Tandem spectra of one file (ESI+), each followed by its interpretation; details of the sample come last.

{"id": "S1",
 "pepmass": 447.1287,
 "msms": {"100.1129": 28, "101.0605": [29, "C5H9O2+"], "105.0706": [24, "C8H9+"], "115.0760": [20, "C6H11O2+"], "209.1331": [15, "C16H17+"], "227.1440": [15, "C16H19O+"], "283.0602": [16, "C16H11O5+"], "301.0713": [42, "C16H13O6+"], "311.0552": [100, "C17H11O6+"], "312.0589": 20, "313.0704": [20, "C17H13O6+"], "319.2424": 23, "329.0659": [35, "C17H13O7+"], "337.2526": 52, "339.0504": 21, "345.0603": [17, "C17H13O8+"], "357.0603": [27, "C18H13O8+ (C4H10O2 lost)"], "383.1138": [14, "C21H19O7+ (CH2O2 + H2O lost)"], "401.1233": [54, "C21H21O8+ (CH2O2 lost)"], "402.1264": 13, "412.2848": 36, "429.1188": [15, "C22H21O9+ (H2O lost)"]}}
Call: Ion C22H23O10+, likely [M+H]+ of C22H22O10; structure open. tR 10.0 min.

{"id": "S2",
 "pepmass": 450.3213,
 "msms": {"76.0403": [36, "C2H6NO2+"], "105.0705": [14, "C8H9+"], "121.0653": [15, "C8H9O+"], "133.1016": [20, "C10H13+"], "135.0808": [14, "C9H11O+"], "135.1172": [14, "C10H15+"], "158.0813": [21, "C7H12NO3+ from *C(C)CCC(=O)NCC(=O)O"], "159.1171": [22, "C12H15+"], "161.1327": [13, "C12H17+"], "187.1121": [41, "C13H15O+"], "197.0446": [12, "C9H9O5+"], "209.1178": [12, "C12H17O3+"], "215.1798": [22, "C16H23+"], "229.1589": [15, "C16H21O+"], "321.2582": [39, "C24H33+"], "322.2611": 11, "339.2682": [63, "C24H35O+"], "340.2721": 20, "383.1489": 12, "413.3058": 16, "414.3006": [100, "C26H40NO3+ (2 H2O lost)"], "415.3040": 29}}
Call: Likely glycodeoxycholic acid, CC(CCC(=O)NCC(=O)O)C1CCC2C3CCC4CC(O)CCC4(C)C3CC(O)C12C (C26H43NO5, [M+H]+). Class: Steroids and steroid derivatives. tR 9.9 min.
Ranked candidates for C26H43NO5 [M+H]+: glycodeoxycholic acid, CC(CCC(=O)NCC(=O)O)C1CCC2C3CCC4CC(O)CCC4(C)C3CC(O)C12C (0.77); not listed (0.23)

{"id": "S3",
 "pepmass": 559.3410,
 "msms": {"105.0708": [6, "C8H9+"], "117.0552": [6, "C5H9O3+"], "126.0225": [16, "C2H8NO3S+"], "135.0812": [8, "C9H11O+"], "151.0393": [12, "C8H7O3+"], "161.1331": [6, "C12H17+"], "173.0960": [13, "C12H13O+"], "175.1484": [9, "C13H19+"], "201.1641": [13, "C15H21+"], "207.1020": [8, "C12H15O3+"], "208.0644": [12, "C7H14NO4S+"], "215.1797": [9, "C16H23+"], "321.2588": [8, "C16H37N2O2S+"], "339.2688": 25, "340.2719": 7, "464.2828": [100, "C26H42NO4S+ (C2H9NO3 lost)"], "465.2866": 34, "466.2815": [8, "C25H40NO7+ (C3H11NS lost)"], "470.2880": 84, "471.2911": 37, "500.2706": [12, "C25H42NO7S+ (C3H9N lost)"], "557.3152": 16}}
Call: [M+NH4]+ of C28H47NO7S; a weak lead is CC(=O)OC1CCC2(C)C(C1)CC(O)C1C2CCC2(C)C(C(C)CCC(=O)NCCS(=O)(=O)O)CCC12 or something close to it. tR 9.9 min.
Ranked candidates for C28H47NO7S [M+NH4]+: CC(=O)OC1CCC2(C)C(C1)CC(O)C1C2CCC2(C)C(C(C)CCC(=O)NCCS(=O)(=O)O)CCC12 (0.26); not listed (0.74)

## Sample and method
Organism or sample type: Fusarium fujikuroi
Acquired on: Q Exactive
This injection: treatment: conditioned medium of R. solanacearum GMI1000 (ralsolamycin producer); material: culture extract; medium: low-nitrogen ICI medium (6 mM NH4NO3)
Title: Fusarium
